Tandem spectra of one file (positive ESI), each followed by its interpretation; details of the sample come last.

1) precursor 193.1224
{"peak_list": [[193.1225,100,"C12H17O2+ precursor"],[120.0528,61],[133.1014,47,"C10H13+ (C2H4O2 lost)"],[119.0495,38,"C8H7O+ (C4H10O lost)"],[147.1169,36,"C11H15+ (CH2O2 lost)"],[119.0859,35,"C9H11+ (C3H6O2 lost)"],[175.1120,33,"C12H15O+ (H2O lost)"],[105.0703,29,"C8H9+ (C4H8O2 lost)"],[151.1118,26,"C10H15O+ (C2H2O lost)"],[147.0805,25,"C10H11O+ (C2H6O lost)"],[135.0806,25],[107.0860,23,"C8H11+ (C4H6O2 lost)"],[93.0704,23,"C7H9+"],[175.0757,22]]}
Annotation: Composition C12H17O2+; not identified further. (p = 1.00). tR 7.7 min.

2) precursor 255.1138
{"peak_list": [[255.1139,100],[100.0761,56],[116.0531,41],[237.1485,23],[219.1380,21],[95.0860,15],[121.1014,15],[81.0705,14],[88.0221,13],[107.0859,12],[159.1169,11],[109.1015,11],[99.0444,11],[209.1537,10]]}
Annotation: Neutral losses: HCl to 219.1380. Small ions: 159.1169 C12H15+, 109.1015 C8H13+, 107.0859 C8H11+, 100.0761 C5H10NO+, 99.0444 C5H7O2+, 95.0860 C7H11+, 81.0705 C6H9+. Formula: undetermined. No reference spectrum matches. tR 7.2 min.

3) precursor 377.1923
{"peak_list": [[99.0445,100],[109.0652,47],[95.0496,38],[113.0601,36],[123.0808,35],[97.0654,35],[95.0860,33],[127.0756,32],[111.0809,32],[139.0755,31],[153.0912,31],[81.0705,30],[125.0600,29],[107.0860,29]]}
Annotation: Small ions: 127.0756 C7H11O2+, 125.0600 C7H9O2+, 113.0601 C6H9O2+, 111.0809 C7H11O+, 109.0652 C7H9O+, 107.0860 C8H11+, 99.0445 C5H7O2+, 97.0654 C6H9O+, 95.0860 C7H11+, 95.0496 C6H7O+, 81.0705 C6H9+. Ranked ion formulas (unconfirmed): C16H29N2O8+, score 0.37. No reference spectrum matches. tR 7.5 min.

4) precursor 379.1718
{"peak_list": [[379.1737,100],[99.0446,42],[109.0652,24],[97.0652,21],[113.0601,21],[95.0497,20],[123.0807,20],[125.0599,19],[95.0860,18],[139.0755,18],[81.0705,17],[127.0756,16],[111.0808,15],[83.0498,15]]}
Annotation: Small ions: 127.0756 C7H11O2+, 125.0599 C7H9O2+, 113.0601 C6H9O2+, 111.0808 C7H11O+, 109.0652 C7H9O+, 99.0446 C5H7O2+, 97.0652 C6H9O+, 95.0860 C7H11+, 95.0497 C6H7O+, 83.0498 C5H7O+, 81.0705 C6H9+. Ranked ion formulas (unconfirmed): C16H31N2O4S2+, score 0.27; C15H27N2O9+, score 0.14. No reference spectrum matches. tR 7.0 min.

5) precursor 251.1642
{"peak_list": [[233.1536,100,"C15H21O2+ (H2O lost)"],[251.1635,92,"C15H23O3+ precursor"],[173.1326,52,"C13H17+ (C2H6O3 lost)"],[233.1177,45],[123.0806,43],[133.1013,41,"C10H13+"],[191.1068,40,"C12H15O2+ (C3H8O lost)"],[109.0652,37,"C7H9O+"],[107.0859,35,"C8H11+"],[147.1169,35,"C11H15+"],[145.1012,34,"C11H13+"],[99.0445,34,"C5H7O2+"],[95.0861,33,"C7H11+"],[175.1117,33,"C12H15O+ (C3H8O2 lost)"]]}
Annotation: Likely formula C15H22O3 ([M+H]+, ion C15H23O3+). (p = 0.81). tR 6.7 min.

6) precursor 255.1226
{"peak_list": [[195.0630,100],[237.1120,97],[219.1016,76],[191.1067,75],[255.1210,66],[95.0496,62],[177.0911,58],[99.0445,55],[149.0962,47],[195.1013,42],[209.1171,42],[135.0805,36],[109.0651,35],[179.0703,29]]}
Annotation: Neutral losses: H2O to 237.1120, 2 H2O to 219.1016, C2H4O2 to 195.1013, CH2O2 + H2O to 191.1067. Small ions: 149.0962 C10H13O+, 109.0651 C7H9O+, 99.0445 C5H7O2+, 95.0496 C6H7O+. Formula: undetermined. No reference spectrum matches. tR 3.9 min.

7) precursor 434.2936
{"peak_list": [[126.0222,100,"C2H8NO3S+"],[119.0495,36,"C8H7O+"],[416.2829,36,"C22H42NO4S+ (H2O lost)"],[95.0861,21,"C7H11+"],[109.1016,20,"C8H13+"],[81.0705,19,"C6H9+"],[123.1171,13,"C9H15+"],[83.0862,12,"C6H11+"],[93.0704,12,"C7H9+"],[107.0860,11,"C8H11+"],[99.0446,10,"C5H7O2+"],[109.0652,10,"C7H9O+"],[97.0653,10,"C6H9O+"],[95.0497,9,"C6H7O+"]]}
Annotation: Tentatively the lipid FA 20:1;O amide of taurine (C22H43NO5S, [M+H]+). (p = 0.75). tR 7.8 min.

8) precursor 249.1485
{"peak_list": [[249.1487,100,"C15H21O3+ precursor"],[231.1378,48,"C15H19O2+ (H2O lost)"],[231.1018,33],[189.1274,29,"C13H17O+ (C2H4O2 lost)"],[95.0497,27,"C6H7O+"],[161.0960,24,"C11H13O+ (C4H8O2 lost)"],[191.1065,23,"C12H15O2+ (C3H6O lost)"],[189.0912,23,"C12H13O2+ (C3H8O lost)"],[203.1064,21,"C13H15O2+ (C2H6O lost)"],[203.1434,21,"C14H19O+ (CH2O2 lost)"],[149.0964,20,"C10H13O+"],[107.0861,18,"C8H11+"],[119.0859,18,"C9H11+"],[147.0804,17,"C10H11O+"]]}
Annotation: Likely formula C15H20O3 ([M+H]+, ion C15H21O3+). (p = 0.76). tR 5.9 min.

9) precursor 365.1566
{"peak_list": [[365.1579,100,"C17H26NaO7+ precursor"],[99.0446,25,"C5H7O2+"],[261.1462,22,"C14H22NaO3+"],[97.0653,17,"C6H9O+"],[95.0497,14,"C6H7O+"],[109.0653,14,"C7H9O+"],[125.0601,14,"C7H9O2+"],[127.0757,13,"C7H11O2+"],[81.0705,13,"C6H9+"],[113.0601,12,"C6H9O2+"],[123.0805,11],[139.0756,11,"C8H11O2+"],[347.1858,11],[111.0445,11,"C6H7O2+"]]}
Annotation: Likely formula C17H26O7 ([M+Na]+, ion C17H26NaO7+). (p = 0.81). tR 6.4 min.

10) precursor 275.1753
{"peak_list": [[154.1227,100,"C9H16NO+"],[153.1387,48,"C9H17N2+"],[275.1754,45,"C16H23N2O2+ precursor"],[105.0339,19,"C7H5O+"],[162.0913,18,"C10H12NO+"],[126.0915,9,"C7H12NO+"],[98.0969,4]]}
Annotation: Tentatively N-[3-(2-oxoazepan-1-yl)propyl]benzamide, O=C(NCCCN1CCCCCC1=O)c1ccccc1 (C16H22N2O2, [M+H]+). Class: Benzene and substituted derivatives. (p = 0.66). tR 6.3 min.
Chance of each structure for C16H22N2O2 [M+H]+: N-[3-(2-oxoazepan-1-yl)propyl]benzamide, O=C(NCCCN1CCCCCC1=O)c1ccccc1 (0.66); not listed (0.34)

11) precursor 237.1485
{"peak_list": [[219.1378,100,"C14H19O2+ (H2O lost)"],[237.1479,89,"C14H21O3+ precursor"],[107.0495,71,"C7H7O+"],[219.1023,56],[109.0651,55,"C7H9O+"],[95.0497,51,"C6H7O+"],[191.1067,51,"C12H15O2+ (C2H6O lost)"],[123.0807,50],[177.1273,47,"C12H17O+ (C2H4O2 lost)"],[177.0911,45,"C11H13O2+ (C3H8O lost)"],[159.1169,45,"C12H15+ (C2H6O3 lost)"],[161.0961,42,"C11H13O+ (C3H8O2 lost)"],[99.0445,42,"C5H7O2+"],[179.1066,41,"C11H15O2+ (C3H6O lost)"]]}
Annotation: Likely formula C14H20O3 ([M+H]+, ion C14H21O3+). (p = 0.84). tR 5.7 min.

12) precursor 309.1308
{"peak_list": [[309.1311,100,"C14H22NaO6+ precursor"],[99.0446,19,"C5H7O2+"],[291.1588,16],[109.0652,11,"C7H9O+"],[249.1104,10,"C12H18NaO4+ (C2H4O2 lost)"],[123.0807,9],[95.0496,9,"C6H7O+"],[235.1311,9,"C12H20NaO3+ (C2H2O3 lost)"],[97.0653,9,"C6H9O+"],[113.0600,9,"C6H9O2+"],[151.0750,8,"C9H11O2+"],[85.0655,8,"C5H9O+"],[107.0859,8,"C8H11+"],[273.1488,8]]}
Annotation: Ion formula probably C14H22NaO6+. Another ion of the same compound would help confirm this. (p = 0.88). tR 6.0 min.

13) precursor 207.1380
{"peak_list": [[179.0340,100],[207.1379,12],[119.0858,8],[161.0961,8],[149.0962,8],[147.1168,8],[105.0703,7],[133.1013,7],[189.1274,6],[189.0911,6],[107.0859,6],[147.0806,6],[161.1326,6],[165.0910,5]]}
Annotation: Composition C13H19O2+; not identified further. Some main peaks are unassigned, so the spectrum may be mixed. tR 6.1 min.

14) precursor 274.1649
{"peak_list": [[274.1648,100,"C13H24NO5+ precursor"],[239.0913,32],[221.1171,25,"C13H17O3+ (2 H2O + NH3 lost)"],[239.1277,20,"C13H19O4+ (H2O + NH3 lost)"],[100.0762,19],[221.0815,19],[123.1171,17,"C9H15+"],[193.0861,17,"C11H13O3+ (C2H11NO2 lost)"],[156.1384,17,"C9H18NO+"],[257.1019,16],[99.0446,16,"C5H7O2+"],[211.0966,11,"C11H15O4+ (C2H9NO lost)"],[151.0754,11],[179.0704,10,"C10H11O3+ (C3H13NO2 lost)"]]}
Annotation: Ion formula probably C13H24NO5+. (p = 0.65). tR 3.4 min.

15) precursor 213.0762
{"peak_list": [[153.0547,100,"C8H9O3+ (C2H4O2 lost)"],[167.0704,85,"C9H11O3+ (CH2O2 lost)"],[149.0599,37,"C9H9O2+ (CH2O2 + H2O lost)"],[121.0651,35,"C8H9O+ (C2H4O4 lost)"],[213.0748,34,"C10H13O5+ precursor"],[195.0651,33,"C10H11O4+ (H2O lost)"],[139.0755,30,"C8H11O2+ (C2H2O3 lost)"],[125.0600,30,"C7H9O2+ (C3H4O3 lost)"],[107.0496,26,"C7H7O+"],[99.0446,25,"C5H7O2+"],[93.0705,24,"C7H9+"],[111.0445,22,"C6H7O2+"],[95.0498,22,"C6H7O+"],[177.0911,22]]}
Annotation: Likely formula C10H12O5 ([M+H]+, ion C10H13O5+). (p = 0.80). tR 1.5 min.

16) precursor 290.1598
{"peak_list": [[99.0446,100,"C5H7O2+"],[195.1017,90,"C11H15O3+ (C2H9NO3 lost)"],[155.0704,80,"C8H11O3+"],[127.0756,79,"C7H11O2+"],[255.1232,71,"C13H19O5+ (H2O + NH3 lost)"],[237.1125,67,"C13H17O4+ (2 H2O + NH3 lost)"],[113.0601,63,"C6H9O2+"],[177.0910,60,"C11H13O2+"],[213.1122,58,"C11H17O4+ (C2H7NO2 lost)"],[139.0754,51,"C8H11O2+"],[209.1174,50,"C12H17O3+ (CH7NO3 lost)"],[149.0963,45,"C10H13O+"],[111.0808,42,"C7H11O+"],[153.0910,41,"C9H13O2+"]]}
Annotation: Composition C13H24NO6+; not identified further. This scan alone may not settle the call. (p = 0.92). tR 5.1 min.

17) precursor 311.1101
{"peak_list": [[311.1103,100,"C13H20NaO7+ precursor"],[293.1003,25,"C13H18NaO6+ (H2O lost)"],[249.1099,11,"C12H18NaO4+ (CH2O3 lost)"],[293.1366,5],[99.0446,4,"C5H7O2+"],[195.0635,4,"C8H12NaO4+"],[265.1061,4,"C12H18NaO5+ (CH2O2 lost)"],[247.0962,4],[275.0908,4],[253.0681,3,"C10H14NaO6+ (C3H6O lost)"],[205.0858,3,"C12H13O3+"],[251.0904,3,"C11H16NaO5+ (C2H4O2 lost)"],[209.0793,3,"C9H14NaO4+"],[111.0444,3,"C6H7O2+"]]}
Annotation: Ion formula probably C13H20NaO7+. (p = 0.61). tR 3.2 min.

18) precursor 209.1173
{"peak_list": [[209.1172,100,"C12H17O3+ precursor"],[82.9455,18],[80.9485,17],[149.0962,16,"C10H13O+ (C2H4O2 lost)"],[135.0806,14],[151.1118,8,"C10H15O+ (C2H2O2 lost)"],[167.0704,7,"C9H11O3+ (C3H6 lost)"],[163.1120,7,"C11H15O+ (CH2O2 lost)"],[121.0651,5,"C8H9O+ (C4H8O2 lost)"],[163.0753,5,"C10H11O2+ (C2H6O lost)"],[191.1435,5],[123.0807,5],[107.0495,4,"C7H7O+"],[103.0394,4,"C4H7O3+"]]}
Annotation: Likely formula C12H16O3 ([M+H]+, ion C12H17O3+). (p = 0.72). tR 0.7 min.

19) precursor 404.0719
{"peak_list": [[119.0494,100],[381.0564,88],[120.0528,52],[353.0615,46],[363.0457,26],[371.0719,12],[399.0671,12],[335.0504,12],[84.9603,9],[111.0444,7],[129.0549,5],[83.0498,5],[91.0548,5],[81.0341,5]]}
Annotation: Small ions: 129.0549 C6H9O3+, 111.0444 C6H7O2+, 91.0548 C7H7+, 83.0498 C5H7O+. Formula: undetermined. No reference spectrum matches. tR 8.3 min.

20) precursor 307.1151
{"peak_list": [[291.1212,100],[265.1051,44,"C12H18NaO5+ (C2H2O lost)"],[247.1306,41],[251.0895,37,"C11H16NaO5+ (C3H4O lost)"],[181.1309,25],[193.0849,22,"C9H14NaO3+"],[291.0856,21,"C13H16NaO6+ (CH4 lost)"],[109.0652,21,"C7H9O+"],[99.0446,20,"C5H7O2+"],[95.0497,18,"C6H7O+"],[207.0998,17,"C10H16NaO3+"],[205.0841,16,"C10H14NaO3+"],[249.0739,16,"C11H14NaO5+ (C3H6O lost)"],[273.1122,15]]}
Annotation: Ion formula probably C14H20NaO6+. (p = 0.90). tR 3.9 min.

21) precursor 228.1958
{"peak_list": [[95.0861,100,"C7H11+"],[109.1015,79,"C8H13+"],[150.0996,51],[81.0705,51,"C6H9+"],[83.0862,51,"C6H11+"],[175.1481,41,"C13H19+ (2 H2O + NH3 lost)"],[183.1745,41,"C12H23O+ (CH3NO lost)"],[165.1639,31,"C12H21+ (CH5NO2 lost)"],[196.1051,25],[228.1967,20,"C13H26NO2+ precursor"],[123.1171,19,"C9H15+"],[138.0675,19],[93.0705,19,"C7H9+"],[135.1170,18,"C10H15+ (C3H11NO2 lost)"]]}
Annotation: Likely formula C13H22O2 ([M+NH4]+, ion C13H26NO2+). (p = 0.84). tR 7.6 min.

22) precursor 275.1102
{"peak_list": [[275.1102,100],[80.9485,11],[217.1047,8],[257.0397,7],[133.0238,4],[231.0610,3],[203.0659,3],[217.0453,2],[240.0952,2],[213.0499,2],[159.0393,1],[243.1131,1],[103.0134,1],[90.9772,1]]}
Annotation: Reads as inorganic or metal-containing ion. This scan alone may not settle the call. (p = 0.78). tR 0.7 min.

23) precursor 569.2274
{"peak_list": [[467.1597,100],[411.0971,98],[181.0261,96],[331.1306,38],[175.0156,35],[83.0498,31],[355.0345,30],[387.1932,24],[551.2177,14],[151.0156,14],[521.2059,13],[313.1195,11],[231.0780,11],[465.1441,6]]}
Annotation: Neutral losses: H2O to 551.2177. Small ions: 83.0498 C5H7O+. Formula: undetermined. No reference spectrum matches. tR 8.0 min.

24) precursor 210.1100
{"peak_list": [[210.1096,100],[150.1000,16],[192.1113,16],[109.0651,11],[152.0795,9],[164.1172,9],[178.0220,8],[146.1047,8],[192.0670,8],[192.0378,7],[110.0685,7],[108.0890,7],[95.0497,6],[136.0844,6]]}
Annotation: Composition C9H17NNaO3+; not identified further. Another ion of the same compound would help confirm this. tR 4.1 min.

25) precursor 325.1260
{"peak_list": [[325.1270,100,"C14H22NaO7+ precursor"],[307.1540,21],[115.0757,21,"C6H11O2+"],[97.0653,16,"C6H9O+"],[99.0446,16,"C5H7O2+"],[109.0652,14,"C7H9O+"],[113.0601,13,"C6H9O2+"],[95.0497,12,"C6H7O+"],[193.0845,12,"C9H14NaO3+"],[123.0807,11],[116.0791,11],[95.0861,11,"C7H11+"],[207.1001,11,"C10H16NaO3+"],[151.0753,10,"C9H11O2+"]]}
Annotation: Composition C14H22NaO7+; not identified further. Another ion of the same compound would help confirm this. (p = 0.94). tR 5.5 min.

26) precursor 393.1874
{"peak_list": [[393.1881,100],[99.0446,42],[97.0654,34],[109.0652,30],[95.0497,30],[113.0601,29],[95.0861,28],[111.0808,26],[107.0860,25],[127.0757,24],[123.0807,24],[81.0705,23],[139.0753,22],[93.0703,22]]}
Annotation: Small ions: 127.0757 C7H11O2+, 113.0601 C6H9O2+, 111.0808 C7H11O+, 109.0652 C7H9O+, 107.0860 C8H11+, 99.0446 C5H7O2+, 97.0654 C6H9O+, 95.0861 C7H11+, 95.0497 C6H7O+, 93.0703 C7H9+, 81.0705 C6H9+. Ranked ion formulas (unconfirmed): C16H29N2O9+, score 0.18. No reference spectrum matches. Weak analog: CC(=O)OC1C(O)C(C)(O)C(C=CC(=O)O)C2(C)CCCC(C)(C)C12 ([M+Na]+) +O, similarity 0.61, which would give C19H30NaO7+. tR 7.6 min.

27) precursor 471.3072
{"peak_list": [[102.0919,100,"C5H12NO+"],[471.3069,40,"C24H43N2O7+ precursor"],[123.1171,15,"C9H15+"],[81.0706,7,"C6H9+"],[84.0814,6,"C5H10N+"],[128.1071,4,"C7H14NO+"],[184.1699,3]]}
Annotation: Ion formula probably C24H43N2O7+. (p = 0.80). tR 7.6 min.

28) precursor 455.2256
{"peak_list": [[455.2257,100,"C21H36NaO9+ precursor"],[211.0941,19,"C9H16NaO4+"],[267.1201,17,"C12H20NaO5+"],[125.0962,7,"C8H13O+"],[99.0444,7,"C5H7O2+"],[81.0704,5,"C6H9+"],[97.0652,5,"C6H9O+"],[123.0808,5],[109.0651,5,"C7H9O+"],[107.0860,5,"C8H11+"],[95.0498,5,"C6H7O+"],[121.1015,4],[113.0597,4,"C6H9O2+"],[95.0862,4,"C7H11+"]]}
Annotation: Ion formula probably C21H36NaO9+. tR 7.8 min.

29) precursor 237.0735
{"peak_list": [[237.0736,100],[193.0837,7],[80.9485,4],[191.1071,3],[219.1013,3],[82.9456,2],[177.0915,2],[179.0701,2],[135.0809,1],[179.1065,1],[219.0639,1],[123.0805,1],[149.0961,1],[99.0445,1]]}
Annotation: Likely formula C10H14O5 ([M+Na]+, ion C10H14NaO5+). tR 0.7 min.

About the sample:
Source given for the study: Lingulodinium
Mass spectrometer: Q Exactive
Run details: setting: coastal pier, red tide bloom; material: sea spray aerosol (PPL extracted); method: positive mode
Study: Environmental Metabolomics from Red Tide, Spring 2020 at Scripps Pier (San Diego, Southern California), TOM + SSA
